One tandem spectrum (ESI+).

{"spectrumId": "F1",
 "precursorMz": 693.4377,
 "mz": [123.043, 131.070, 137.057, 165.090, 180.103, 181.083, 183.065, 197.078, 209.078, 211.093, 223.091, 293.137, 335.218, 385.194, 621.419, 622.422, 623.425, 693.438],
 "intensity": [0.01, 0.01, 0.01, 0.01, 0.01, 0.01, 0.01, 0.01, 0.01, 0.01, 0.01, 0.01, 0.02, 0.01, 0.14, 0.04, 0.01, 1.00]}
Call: Ion formula probably C33H66NaO13+. Another ion of the same compound would help confirm this. (p = 0.70). Elutes at 361 s.
Assigned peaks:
131.070 = C6H11O3+
137.057 = C6H10NaO2+
165.090 = C8H14NaO2+
181.083 = C8H14NaO3+
197.078 = C8H14NaO4+
211.093 = C9H16NaO4+
693.438 = C33H66NaO13+ (precursor)

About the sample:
Sample origin: Mus musculus
Instrument: maXis
Preparation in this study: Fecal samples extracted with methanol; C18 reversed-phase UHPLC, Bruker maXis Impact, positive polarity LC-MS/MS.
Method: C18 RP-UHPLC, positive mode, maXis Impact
Material: feces
Extract: methanol
Title: SEED Mouse Fecal
Keywords: mouse, fecal, SEED
